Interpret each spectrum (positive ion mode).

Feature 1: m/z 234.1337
83.0499 37 C5H7O+ (C5H13NO4 lost)
84.0450 13 C4H6NO+ (C6H14O4 lost)
86.0607 13 C4H8NO+ (C6H12O4 lost)
97.0653 20 C6H9O+ (C4H11NO4 lost)
98.0606 21 C5H8NO+ (C5H12O4 lost)
99.0445 28 C5H7O2+ (C5H13NO3 lost)
100.0761 21 C5H10NO+ (C5H10O4 lost)
110.0605 51 C6H8NO+ (C4H12O4 lost)
111.0444 45 C6H7O2+ (C4H13NO3 lost)
124.0760 35 C7H10NO+ (C3H10O4 lost)
125.0600 55 C7H9O2+ (C3H11NO3 lost)
128.0708 75 C6H10NO2+ (C4H10O3 lost)
140.0709 21 C7H10NO2+ (C3H10O3 lost)
142.0864 100 C7H12NO2+ (C3H8O3 lost)
143.0701 18 C7H11O3+ (C3H9NO2 lost)
152.0708 17 C8H10NO2+ (C2H10O3 lost)
160.0970 58 C7H14NO3+ (C3H6O2 lost)
166.0866 16 C9H12NO2+ (CH8O3 lost)
170.0813 55 C8H12NO3+ (C2H8O2 lost)
184.0970 70 C9H14NO3+ (CH6O2 lost)
188.1069 13
202.1074 72 C9H16NO4+ (CH4O lost)
-> Tentatively N-(4-hydroxy-2,5-dimethoxy-6-methyloxan-3-yl)acetamide, COC1OC(C)C(OC)C(O)C1NC(C)=O or a related isomer (C10H19NO5, [M+H]+). Class: Organooxygen compounds. (p = 0.51). Observed at 1.9 min.

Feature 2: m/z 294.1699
84.0450 4 C4H6NO+
110.0605 2 C6H8NO+ (C10H16O3 lost)
111.0446 3 C6H7O2+ (C10H17NO2 lost)
124.0761 2 C7H10NO+ (C9H14O3 lost)
126.0552 10 C6H8NO2+ (C10H16O2 lost)
138.0552 3 C7H8NO2+ (C9H16O2 lost)
139.0393 2 C7H7O3+ (C9H17NO lost)
152.0710 2 C8H10NO2+ (C8H14O2 lost)
168.0658 3 C8H10NO3+ (C8H14O lost)
170.0814 2 C8H12NO3+ (C8H12O lost)
182.0818 3 C9H12NO3+ (C7H12O lost)
220.0974 2 C12H14NO3+ (C4H10O lost)
244.1186 3
248.0927 2
248.1315 2
249.1239 3
262.1287 8
276.0899 2
276.1245 4
276.1613 3 C16H22NO3+ (H2O lost)
277.1180 6
294.1711 100 C16H24NO4+ (precursor)
-> Tentative composition C16H24NO4+. (p = 0.67). Observed at 2.0 min.

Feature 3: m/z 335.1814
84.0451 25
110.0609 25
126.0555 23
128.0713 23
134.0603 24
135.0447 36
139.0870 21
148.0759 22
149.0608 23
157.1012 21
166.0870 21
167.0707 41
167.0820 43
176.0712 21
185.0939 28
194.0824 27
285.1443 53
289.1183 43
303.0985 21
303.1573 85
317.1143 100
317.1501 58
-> Losses from the precursor: CH4O to 303.1573. Low-mass fragments fit 166.0870 C9H12NO2+, 139.0870 C7H11N2O+, 128.0713 C6H10NO2+, 126.0555 C6H8NO2+, 110.0609 C6H8NO+, 84.0451 C4H6NO+. Observed at 2.0 min.

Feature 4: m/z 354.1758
85.0290 6 C4H5O2+
87.0446 29 C4H7O2+
96.0450 7 C5H6NO+
110.0604 7 C6H8NO+
111.0444 6 C6H7O2+
114.0554 20 C5H8NO2+
139.0388 6 C7H7O3+
146.0813 87 C6H12NO3+
168.0658 6 C8H10NO3+ (C6H18O6 lost)
195.0657 6
290.1019 8
291.1296 7
304.1392 33 C13H22NO7+ (CH6O2 lost)
308.1147 11
309.1447 7
318.0996 10
319.1244 12
322.1497 100 C13H24NO8+ (CH4O lost)
336.1065 23
336.1525 9
337.0984 14
337.1391 22
-> Ion C14H28NO9+, likely [M+H]+ of C14H27NO9; structure open. (p = 0.90). Observed at 2.1 min.

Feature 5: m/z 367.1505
110.0605 7 C6H8NO+
124.0762 7 C7H10NO+
128.0706 7 C6H10NO2+
138.0553 8 C7H8NO2+
159.0808 10 C11H11O+
189.0914 8 C12H13O2+ (C5H10N2O5 lost)
272.1133 10 C12H18NO6+ (C5H5NO lost)
289.1158 9 C12H19NO7+•
290.1230 9
303.0946 9
303.1305 11
307.1283 10
321.1059 12
321.1436 8
331.0907 9
331.1274 9
332.1188 9
349.1015 26
349.1396 38 C17H21N2O6+ (H2O lost)
350.0858 8
350.1311 29
367.1506 100 C17H23N2O7+ (precursor)
-> Tentative composition C17H23N2O7+. Another ion of the same compound would help confirm this. (p = 0.51). Observed at 2.1 min.

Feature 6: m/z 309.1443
124.0760 5 C7H10NO+ (C8H11NO4 lost)
124.1122 6 C8H14N+ (C7H7NO5 lost)
126.0555 4 C6H8NO2+ (C9H13NO3 lost)
189.0917 4 C12H13O2+ (C3H8N2O3 lost)
214.1072 4
220.0972 5 C12H14NO3+ (C3H7NO2 lost)
232.1187 7 C10H18NO5+ (C5H3N lost)
246.1133 4 C14H16NO3+ (CH5NO2 lost)
247.1445 4 C14H19N2O2+ (CH2O3 lost)
249.1256 6
263.1072 6
263.1419 7
273.1225 5
274.1076 4 C15H16NO4+ (H2O + NH3 lost)
277.0819 4
277.1172 5
277.1484 4
291.0976 15
291.1343 25 C15H19N2O4+ (H2O lost)
292.0825 5
292.1216 8
309.1458 100 C15H21N2O5+ (precursor)
-> The ion is C15H21N2O5+. A better scan would help confirm this. (p = 0.91). Observed at 2.1 min.

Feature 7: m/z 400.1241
83.0498 30 C5H7O+
85.0292 25 C4H5O2+
99.0445 39 C5H7O2+
111.0444 36 C6H7O2+
127.0391 49 C6H7O3+
155.0340 100 C7H7O4+
169.0497 84 C8H9O4+
173.0453 32 C7H9O5+
187.0612 33 C8H11O5+
301.0713 22 C16H13O6+ (CH9NO4 lost)
301.1079 35
319.0812 36
319.1184 42
329.1024 22
337.0932 33 C16H17O8+ (CH5NO2 lost)
347.0756 28
347.1137 57
365.0873 77 C17H17O9+ (H2O + NH3 lost)
365.1252 80
382.1099 26
383.0906 40
383.1413 42
-> Tentative composition C17H22NO10+. (p = 0.76). Observed at 2.1 min.

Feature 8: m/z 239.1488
89.0603 100 C4H9O2+ (*CCOCCO)
124.0761 3
130.0582 4
133.0862 44 C6H13O3+ (*CCOCCOCCO)
138.0917 4
151.0971 5 C6H15O4+ (*OCCOCCOCCO)
177.1127 3
194.0815 3
221.0958 7
221.1310 9
222.1136 3
-> [M+H]+ of C10H22O6, probably pentaethylene glycol, OCCOCCOCCOCCOCCO. Class: Organooxygen compounds. (p = 0.76). Observed at 2.1 min.
Ranked candidates for C10H22O6 [M+H]+: pentaethylene glycol, OCCOCCOCCOCCOCCO, p=0.76; none of these, p=0.24

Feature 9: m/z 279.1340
83.0499 5 C5H7O+ (C9H12N2O3 lost)
95.0496 3 C6H7O+ (C8H12N2O3 lost)
111.0445 6 C6H7O2+ (C8H12N2O2 lost)
125.0600 3 C7H9O2+ (C7H10N2O2 lost)
127.0393 3 C6H7O3+ (C8H12N2O lost)
128.0706 5 C6H10NO2+ (C8H9NO2 lost)
145.1014 3 C11H13+ (C3H6N2O4 lost)
149.0237 4 C8H5O3+ (C6H14N2O lost)
152.0710 3 C8H10NO2+ (C6H9NO2 lost)
170.0814 6 C8H12NO3+ (C6H7NO lost)
173.0963 3 C12H13O+ (C2H6N2O3 lost)
184.0974 5 C9H14NO3+ (C5H5NO lost)
202.1070 6
219.1160 4
233.1299 3 C13H17N2O2+ (CH2O2 lost)
234.1129 3 C13H16NO3+ (CH3NO lost)
235.1449 2 C13H19N2O2+ (CO2 lost)
247.1083 4 C13H15N2O3+ (CH4O lost)
261.0872 4
261.1233 17
262.1061 4
279.1357 100 C14H19N2O4+ (precursor)
-> The ion is C14H19N2O4+. (p = 0.91). Observed at 2.1 min.

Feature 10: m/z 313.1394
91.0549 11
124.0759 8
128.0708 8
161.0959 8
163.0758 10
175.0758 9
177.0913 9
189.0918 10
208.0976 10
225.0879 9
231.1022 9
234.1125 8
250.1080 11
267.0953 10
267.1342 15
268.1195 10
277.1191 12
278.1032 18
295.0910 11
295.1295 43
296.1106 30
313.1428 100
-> Losses from the precursor: H2O to 295.1295, H2O + NH3 to 278.1032, 2 H2O to 277.1191, CH2O2 to 267.1342. Low-mass fragments fit 128.0708 C6H10NO2+, 124.0759 C7H10NO+, 91.0549 C7H7+. Observed at 2.2 min.

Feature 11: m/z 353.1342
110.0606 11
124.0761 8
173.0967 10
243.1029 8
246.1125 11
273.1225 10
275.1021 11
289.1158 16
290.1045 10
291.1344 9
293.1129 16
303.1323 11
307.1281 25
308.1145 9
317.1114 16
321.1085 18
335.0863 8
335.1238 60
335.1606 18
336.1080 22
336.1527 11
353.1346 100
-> Tentative composition C16H21N2O7+. Observed at 2.2 min.

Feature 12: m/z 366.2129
83.0498 13 C5H7O+
86.0971 22 C5H12N+
111.0447 17 C6H7O2+
126.0553 11 C6H8NO2+
128.0709 14 C6H10NO2+
130.0866 15 C6H12NO2+
138.0554 12 C7H8NO2+
168.0656 10 C8H10NO3+ (C8H22O5 lost)
170.0813 32 C8H12NO3+ (C8H20O5 lost)
174.1129 23 C8H16NO3+ (C8H16O5 lost)
179.0342 59 C9H7O4+ (C7H25NO4 lost)
188.0921 12 C8H14NO4+ (C8H18O4 lost)
196.0602 12 C9H10NO4+ (C7H22O4 lost)
232.1544 12 C11H22NO4+ (C5H10O4 lost)
239.0547 12
316.1047 16
316.1746 11
334.1855 39
348.1071 16
348.1562 13
349.1406 22
366.2117 100 C16H32NO8+ (precursor)
-> Ion C16H32NO8+, likely [M+H]+ of C16H31NO8; structure open. A better scan would help confirm this. (p = 0.83). Observed at 2.2 min.

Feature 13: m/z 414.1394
83.0499 19 C5H7O+
111.0446 24 C6H7O2+
169.0501 22 C8H9O4+
243.1031 20 C15H15O3+ (C3H9NO7 lost)
259.0965 20
271.0974 18 C16H15O4+ (C2H9NO6 lost)
287.0919 35 C16H15O5+ (C2H9NO5 lost)
305.1028 24 C16H17O6+ (C2H7NO4 lost)
315.0917 37
315.1177 35
333.0979 64 C17H17O7+ (CH7NO3 lost)
333.1351 25
343.1190 21
350.1253 20 C17H20NO7+ (CH2O2 + H2O lost)
351.1080 49 C17H19O8+ (CH5NO2 lost)
361.0891 60
361.1301 49
378.1189 22 C18H20NO8+ (2 H2O lost)
379.1006 100
379.1414 38
396.1340 21
397.1108 81
-> The ion is C18H24NO10+. (p = 0.96). Observed at 2.3 min.

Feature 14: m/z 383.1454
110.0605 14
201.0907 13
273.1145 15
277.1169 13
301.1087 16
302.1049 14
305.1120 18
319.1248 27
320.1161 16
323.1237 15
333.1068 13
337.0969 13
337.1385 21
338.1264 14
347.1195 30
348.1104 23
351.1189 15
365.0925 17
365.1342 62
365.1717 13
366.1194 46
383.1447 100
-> Tentative composition C17H23N2O8+. Observed at 2.3 min.

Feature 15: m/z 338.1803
85.0291 20 C4H5O2+
87.0446 22 C4H7O2+
98.0607 19 C5H8NO+
99.0445 14 C5H7O2+
110.0605 15 C6H8NO+
116.0708 15 C5H10NO2+
125.0602 14 C7H9O2+
130.0865 100 C6H12NO2+
142.0865 19 C7H12NO2+ (C7H16O6 lost)
160.0971 22 C7H14NO3+ (C7H14O5 lost)
232.0976 16
274.1090 14
288.1434 16
292.1193 19
293.1124 17
293.1501 13
302.1037 20
306.1551 86 C13H24NO7+ (CH4O lost)
320.1166 53
320.1606 18
321.1076 39
321.1444 36
-> Tentative composition C14H28NO8+. A better scan would help confirm this. (p = 0.64). Observed at 2.3 min.

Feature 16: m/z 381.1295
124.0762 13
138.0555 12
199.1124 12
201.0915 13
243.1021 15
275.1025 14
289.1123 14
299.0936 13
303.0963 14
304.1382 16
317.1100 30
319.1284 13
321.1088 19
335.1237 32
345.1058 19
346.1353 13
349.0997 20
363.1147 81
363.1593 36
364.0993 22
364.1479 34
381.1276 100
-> Losses from the precursor: C2H4O2 to 321.1088. Low-mass fragments fit 138.0555 C7H8NO2+, 124.0762 C7H10NO+. Observed at 2.3 min.

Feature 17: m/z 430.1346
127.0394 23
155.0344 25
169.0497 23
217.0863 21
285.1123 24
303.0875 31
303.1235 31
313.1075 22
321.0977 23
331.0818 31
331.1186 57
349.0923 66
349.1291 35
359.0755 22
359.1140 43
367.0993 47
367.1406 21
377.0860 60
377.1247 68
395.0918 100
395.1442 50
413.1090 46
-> Ion C18H24NO11+, likely [M+NH4]+ of C18H20O11; structure open. Observed at 2.4 min.

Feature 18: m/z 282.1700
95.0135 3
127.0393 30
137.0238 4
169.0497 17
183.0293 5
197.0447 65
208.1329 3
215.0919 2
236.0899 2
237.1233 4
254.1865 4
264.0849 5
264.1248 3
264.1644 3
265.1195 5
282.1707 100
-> The ion is C15H24NO4+. Observed at 2.4 min.

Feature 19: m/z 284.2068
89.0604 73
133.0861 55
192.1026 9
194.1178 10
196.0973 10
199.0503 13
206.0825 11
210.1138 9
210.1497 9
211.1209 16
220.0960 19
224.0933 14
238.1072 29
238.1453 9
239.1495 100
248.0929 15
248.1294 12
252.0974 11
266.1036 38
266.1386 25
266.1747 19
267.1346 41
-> Tentative composition C12H30NO6+. Observed at 2.5 min.

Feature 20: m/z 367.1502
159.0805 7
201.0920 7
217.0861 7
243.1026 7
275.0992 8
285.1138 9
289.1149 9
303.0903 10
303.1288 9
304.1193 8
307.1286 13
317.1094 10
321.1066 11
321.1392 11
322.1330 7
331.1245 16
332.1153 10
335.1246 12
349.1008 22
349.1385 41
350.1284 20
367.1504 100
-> Losses from the precursor: CH4O to 335.1246, H2O + NH3 to 332.1153. Observed at 2.5 min.

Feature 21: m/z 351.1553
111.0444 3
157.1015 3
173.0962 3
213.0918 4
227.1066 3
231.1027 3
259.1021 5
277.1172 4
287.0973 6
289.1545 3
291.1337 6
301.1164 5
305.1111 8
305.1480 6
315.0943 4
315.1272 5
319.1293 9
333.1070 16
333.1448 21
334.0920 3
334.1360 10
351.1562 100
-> Tentative composition C17H23N2O6+. Observed at 2.5 min.

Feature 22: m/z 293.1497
87.0447 6 C4H7O2+
95.0497 3 C6H7O+ (C9H14N2O3 lost)
99.0445 3 C5H7O2+ (C10H14N2O2 lost)
113.0603 3 C6H9O2+ (C9H12N2O2 lost)
125.0600 3 C7H9O2+ (C8H12N2O2 lost)
127.0394 2 C6H7O3+ (C9H14N2O lost)
137.0600 3 C8H9O2+ (C7H12N2O2 lost)
157.0861 3 C8H13O3+ (C7H8N2O lost)
233.0951 3
233.1310 3
247.1074 3
247.1473 3
248.0920 2 C13H14NO4+ (C2H7N lost)
248.1279 3
249.1232 2
261.0893 4
261.1230 4
275.1030 8
275.1390 13
276.0874 2
276.1242 4 C15H18NO4+ (NH3 lost)
293.1514 100 C15H21N2O4+ (precursor)
-> The ion is C15H21N2O4+. (p = 1.00). Observed at 2.5 min.

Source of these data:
Source given for the study: environmental samples
MS platform: Q Exactive
Preparation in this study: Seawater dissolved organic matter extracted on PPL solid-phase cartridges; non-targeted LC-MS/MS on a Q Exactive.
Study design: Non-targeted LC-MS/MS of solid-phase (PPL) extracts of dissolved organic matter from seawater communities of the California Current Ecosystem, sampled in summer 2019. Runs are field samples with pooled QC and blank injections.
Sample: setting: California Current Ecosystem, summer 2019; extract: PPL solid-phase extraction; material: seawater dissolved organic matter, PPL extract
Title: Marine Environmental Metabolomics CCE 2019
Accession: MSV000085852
